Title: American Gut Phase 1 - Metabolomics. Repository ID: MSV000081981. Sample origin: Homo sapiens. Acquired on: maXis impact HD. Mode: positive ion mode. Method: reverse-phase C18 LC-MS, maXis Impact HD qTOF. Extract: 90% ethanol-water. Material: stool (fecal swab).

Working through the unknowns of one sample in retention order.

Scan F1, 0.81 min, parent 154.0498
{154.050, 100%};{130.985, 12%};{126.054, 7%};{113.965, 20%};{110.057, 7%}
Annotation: Best ion formula, uncertain: C7H8NO3+.

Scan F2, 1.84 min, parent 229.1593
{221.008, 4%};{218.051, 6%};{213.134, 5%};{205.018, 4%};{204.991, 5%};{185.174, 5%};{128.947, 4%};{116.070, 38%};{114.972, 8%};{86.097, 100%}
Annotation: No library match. No formula scored well.

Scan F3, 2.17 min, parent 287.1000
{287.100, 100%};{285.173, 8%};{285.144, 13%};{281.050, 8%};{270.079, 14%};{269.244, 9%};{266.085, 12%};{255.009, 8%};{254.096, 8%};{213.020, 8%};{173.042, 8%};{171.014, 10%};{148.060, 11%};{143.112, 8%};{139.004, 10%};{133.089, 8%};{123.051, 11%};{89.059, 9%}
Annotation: Ion formula C13H16N2NaO4+; adduct and structure open. This ion alone may not settle the call.

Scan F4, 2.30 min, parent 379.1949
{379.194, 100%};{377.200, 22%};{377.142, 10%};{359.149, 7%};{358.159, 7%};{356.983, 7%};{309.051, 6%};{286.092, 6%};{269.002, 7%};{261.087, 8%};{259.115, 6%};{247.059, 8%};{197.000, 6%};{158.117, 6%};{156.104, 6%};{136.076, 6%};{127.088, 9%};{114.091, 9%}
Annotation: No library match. No formula scored well. By mass alone: 136.076 C8H10NO+. Often a marker: 136.076 (tyrosine immonium); isomers are possible.

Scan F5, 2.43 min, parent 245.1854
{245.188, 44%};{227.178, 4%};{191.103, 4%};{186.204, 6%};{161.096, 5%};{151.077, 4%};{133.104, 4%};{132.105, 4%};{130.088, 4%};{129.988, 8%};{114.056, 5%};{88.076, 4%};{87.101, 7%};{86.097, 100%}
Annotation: Tentatively Leucylleucine, CC(C)CC(N)C(=O)NC(CC(C)C)C(=O)O or a related isomer (C12H24N2O3, [M+H]+). Class: Carboxylic acids and derivatives. This scan alone may not settle the call. (p = 0.51).
Annotated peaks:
  86.097 C5H12N+ (loss of C7H13NO3)
  88.076 C4H10NO+ (loss of C8H15NO2)
  114.056 C5H8NO2+ (loss of C7H17NO)
  245.188 precursor
Possible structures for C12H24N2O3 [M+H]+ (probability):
  Leucylleucine, CC(C)CC(N)C(=O)NC(CC(C)C)C(=O)O 0.26
  H-Leu-Ile-OH, CCC(C)C(NC(=O)C(N)CC(C)C)C(=O)O 0.12
  2-[[(2S)-2-amino-4-methylpentanoyl]amino]hexanoic acid, CCCCC(NC(=O)C(N)CC(C)C)C(=O)O 0.07
  H-Ile-Leu-OH, CCC(C)C(N)C(=O)NC(CC(C)C)C(=O)O 0.06
  none of these 0.49

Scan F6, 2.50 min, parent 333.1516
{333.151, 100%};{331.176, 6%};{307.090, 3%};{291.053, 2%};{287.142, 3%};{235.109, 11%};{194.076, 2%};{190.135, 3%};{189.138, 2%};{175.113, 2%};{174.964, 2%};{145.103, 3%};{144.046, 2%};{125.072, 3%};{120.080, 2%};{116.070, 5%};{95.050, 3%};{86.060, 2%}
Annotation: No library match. No formula scored well. By mass alone: 120.080 C8H10N+, 116.070 C5H10NO2+, 86.060 C4H8NO+. Often a marker: 120.080 (phenylalanine immonium); isomers are possible.

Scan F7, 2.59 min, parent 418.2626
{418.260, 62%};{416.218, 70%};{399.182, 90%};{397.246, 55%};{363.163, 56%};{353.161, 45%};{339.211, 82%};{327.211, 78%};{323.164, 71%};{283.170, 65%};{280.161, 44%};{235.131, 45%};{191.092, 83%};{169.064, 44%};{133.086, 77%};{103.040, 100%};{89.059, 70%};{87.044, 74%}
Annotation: Best ion formula, uncertain: C21H40NO5S+. The call may need more than this one scan. Much of the strong signal is not assigned to this ion.

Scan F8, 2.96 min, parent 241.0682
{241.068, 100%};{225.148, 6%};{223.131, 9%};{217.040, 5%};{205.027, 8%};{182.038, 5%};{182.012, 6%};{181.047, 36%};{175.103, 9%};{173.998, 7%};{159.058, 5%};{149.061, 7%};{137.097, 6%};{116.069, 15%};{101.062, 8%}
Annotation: C9H14NaO6+; most likely C9H14O6 as [M+Na]+. No structure assigned.

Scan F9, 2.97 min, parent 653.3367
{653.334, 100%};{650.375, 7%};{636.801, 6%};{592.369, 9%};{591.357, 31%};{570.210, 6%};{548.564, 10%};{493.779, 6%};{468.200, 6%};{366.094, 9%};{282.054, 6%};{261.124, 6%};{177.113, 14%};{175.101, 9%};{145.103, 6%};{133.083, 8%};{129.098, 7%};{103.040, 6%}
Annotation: Best ion formula, uncertain: C28H54NaO15+. This ion alone may not settle the call.

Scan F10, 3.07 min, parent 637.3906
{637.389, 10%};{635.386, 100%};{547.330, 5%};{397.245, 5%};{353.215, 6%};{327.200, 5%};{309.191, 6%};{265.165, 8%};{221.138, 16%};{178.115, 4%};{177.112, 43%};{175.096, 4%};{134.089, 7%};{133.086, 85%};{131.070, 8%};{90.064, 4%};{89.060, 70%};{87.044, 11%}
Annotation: Best ion formula, uncertain: C28H59O15+. The selected precursor is its M+2 isotope peak. (p = 0.58)

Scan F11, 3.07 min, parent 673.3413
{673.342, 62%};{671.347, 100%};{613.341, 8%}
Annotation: Best ion formula, uncertain: C28H58KO15+. This ion alone may not settle the call. Much of the strong signal is not assigned to this ion.

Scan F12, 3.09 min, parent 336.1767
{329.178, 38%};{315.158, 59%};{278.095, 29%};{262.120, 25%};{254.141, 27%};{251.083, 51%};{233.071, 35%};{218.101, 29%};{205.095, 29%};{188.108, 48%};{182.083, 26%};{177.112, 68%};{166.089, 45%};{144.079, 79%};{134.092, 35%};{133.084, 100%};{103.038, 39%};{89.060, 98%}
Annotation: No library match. No formula scored well. By mass alone: 103.038 C4H7O3+, 89.060 C4H9O2+. Often a marker: 89.060 (polyethylene glycol unit); isomers are possible.

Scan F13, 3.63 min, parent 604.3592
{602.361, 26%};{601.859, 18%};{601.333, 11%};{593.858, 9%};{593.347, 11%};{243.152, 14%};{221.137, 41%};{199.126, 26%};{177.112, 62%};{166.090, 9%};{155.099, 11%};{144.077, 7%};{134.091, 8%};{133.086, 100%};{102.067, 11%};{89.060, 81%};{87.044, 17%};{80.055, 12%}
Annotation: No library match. No formula scored well. By mass alone: 89.060 C4H9O2+, 87.044 C4H7O2+. Often a marker: 89.060 (polyethylene glycol unit); isomers are possible.

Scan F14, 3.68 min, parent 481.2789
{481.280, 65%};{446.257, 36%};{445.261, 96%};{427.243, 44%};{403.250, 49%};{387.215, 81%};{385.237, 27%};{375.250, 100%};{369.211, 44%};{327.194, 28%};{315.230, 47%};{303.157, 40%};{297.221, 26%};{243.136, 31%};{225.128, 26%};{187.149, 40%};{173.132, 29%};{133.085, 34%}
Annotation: Best ion formula, uncertain: C26H41O8+. This scan alone may not settle the call.

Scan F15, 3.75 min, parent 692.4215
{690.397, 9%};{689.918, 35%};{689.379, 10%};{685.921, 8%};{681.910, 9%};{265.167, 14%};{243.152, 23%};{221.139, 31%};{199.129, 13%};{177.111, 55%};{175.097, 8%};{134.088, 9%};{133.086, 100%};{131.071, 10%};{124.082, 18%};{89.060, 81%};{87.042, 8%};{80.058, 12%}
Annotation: Best ion formula, uncertain: C34H62NO13+. This scan alone may not settle the call. (p = 0.83).
Annotated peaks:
  89.060 C4H9O2+
  133.086 C6H13O3+
  175.097 C8H15O4+
  177.111 C8H17O4+
  221.139 C10H21O5+
  265.167 C15H23NO3+•

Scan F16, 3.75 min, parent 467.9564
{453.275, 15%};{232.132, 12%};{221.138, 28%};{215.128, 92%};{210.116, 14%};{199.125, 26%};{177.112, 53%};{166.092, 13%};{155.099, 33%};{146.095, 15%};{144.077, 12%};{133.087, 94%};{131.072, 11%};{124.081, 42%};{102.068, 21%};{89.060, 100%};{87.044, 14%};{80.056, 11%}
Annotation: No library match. No formula scored well. By mass alone: 133.087 C6H13O3+, 89.060 C4H9O2+, 87.044 C4H7O2+. Often a marker: 133.087 (polyethylene glycol unit), 89.060 (polyethylene glycol unit); isomers are possible.

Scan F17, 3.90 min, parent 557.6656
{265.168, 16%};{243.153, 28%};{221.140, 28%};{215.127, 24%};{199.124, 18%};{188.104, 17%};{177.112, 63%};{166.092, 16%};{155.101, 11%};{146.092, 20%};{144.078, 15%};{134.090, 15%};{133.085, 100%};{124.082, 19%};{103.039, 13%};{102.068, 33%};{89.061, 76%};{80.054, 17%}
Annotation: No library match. No formula scored well. By mass alone: 103.039 C4H7O3+, 89.061 C4H9O2+. Often a marker: 89.061 (polyethylene glycol unit); isomers are possible.

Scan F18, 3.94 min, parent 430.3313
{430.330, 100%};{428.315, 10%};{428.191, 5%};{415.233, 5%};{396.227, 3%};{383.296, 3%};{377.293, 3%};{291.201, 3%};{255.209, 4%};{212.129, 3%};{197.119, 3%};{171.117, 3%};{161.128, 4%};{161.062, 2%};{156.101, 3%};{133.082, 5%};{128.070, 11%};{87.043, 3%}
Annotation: Best ion formula, uncertain: C27H44NO3+.

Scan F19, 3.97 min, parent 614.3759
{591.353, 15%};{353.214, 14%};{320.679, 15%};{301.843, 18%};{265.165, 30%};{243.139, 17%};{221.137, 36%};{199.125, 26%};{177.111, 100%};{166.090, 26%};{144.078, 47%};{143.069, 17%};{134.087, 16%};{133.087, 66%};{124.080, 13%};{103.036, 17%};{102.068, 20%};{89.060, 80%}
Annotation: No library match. No formula scored well. By mass alone: 133.087 C6H13O3+, 89.060 C4H9O2+. Often a marker: 133.087 (polyethylene glycol unit), 89.060 (polyethylene glycol unit); isomers are possible.

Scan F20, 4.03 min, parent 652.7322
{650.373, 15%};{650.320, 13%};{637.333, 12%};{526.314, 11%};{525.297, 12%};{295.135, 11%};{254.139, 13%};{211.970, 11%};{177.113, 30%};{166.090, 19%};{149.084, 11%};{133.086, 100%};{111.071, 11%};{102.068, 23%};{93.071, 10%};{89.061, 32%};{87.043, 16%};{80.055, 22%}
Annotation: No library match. No formula scored well. By mass alone: 133.086 C6H13O3+, 93.071 C7H9+, 87.043 C4H7O2+. Often a marker: 133.086 (polyethylene glycol unit); isomers are possible.

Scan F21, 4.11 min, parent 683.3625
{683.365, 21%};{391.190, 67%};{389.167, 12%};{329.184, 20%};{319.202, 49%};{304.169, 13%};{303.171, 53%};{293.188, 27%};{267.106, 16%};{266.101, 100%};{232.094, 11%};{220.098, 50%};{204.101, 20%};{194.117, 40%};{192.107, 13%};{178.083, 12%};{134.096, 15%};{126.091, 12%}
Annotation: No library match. No formula scored well. By mass alone: 134.096 C9H12N+.

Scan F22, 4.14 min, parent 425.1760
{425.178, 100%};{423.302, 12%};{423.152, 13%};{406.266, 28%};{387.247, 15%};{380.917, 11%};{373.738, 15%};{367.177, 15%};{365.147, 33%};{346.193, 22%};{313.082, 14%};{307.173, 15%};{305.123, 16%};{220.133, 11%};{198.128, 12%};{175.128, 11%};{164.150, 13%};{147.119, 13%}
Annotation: Best ion formula, uncertain: C19H30NaO9+. This scan alone may not settle the call.

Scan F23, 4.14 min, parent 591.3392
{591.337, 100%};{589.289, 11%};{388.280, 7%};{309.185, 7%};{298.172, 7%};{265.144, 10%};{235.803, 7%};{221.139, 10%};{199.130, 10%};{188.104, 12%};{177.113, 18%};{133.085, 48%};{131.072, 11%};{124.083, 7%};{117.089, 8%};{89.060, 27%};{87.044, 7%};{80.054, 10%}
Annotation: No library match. No formula scored well. By mass alone: 89.060 C4H9O2+, 87.044 C4H7O2+. Often a marker: 89.060 (polyethylene glycol unit); isomers are possible.

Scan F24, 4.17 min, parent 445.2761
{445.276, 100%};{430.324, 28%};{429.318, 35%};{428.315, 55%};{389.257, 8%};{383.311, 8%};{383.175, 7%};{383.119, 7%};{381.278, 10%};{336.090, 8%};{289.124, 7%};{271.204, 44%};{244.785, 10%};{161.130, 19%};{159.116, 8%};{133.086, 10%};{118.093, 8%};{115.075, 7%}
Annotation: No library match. No formula scored well. By mass alone: 159.116 C12H15+, 133.086 C6H13O3+. Often a marker: 133.086 (polyethylene glycol unit); isomers are possible.

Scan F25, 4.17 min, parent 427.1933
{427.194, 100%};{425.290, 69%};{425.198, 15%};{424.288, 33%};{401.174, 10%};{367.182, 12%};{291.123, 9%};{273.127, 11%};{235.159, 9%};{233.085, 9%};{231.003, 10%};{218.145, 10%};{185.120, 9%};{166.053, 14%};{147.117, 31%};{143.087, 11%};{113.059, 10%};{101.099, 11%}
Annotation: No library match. No formula scored well. By mass alone: 147.117 C11H15+.
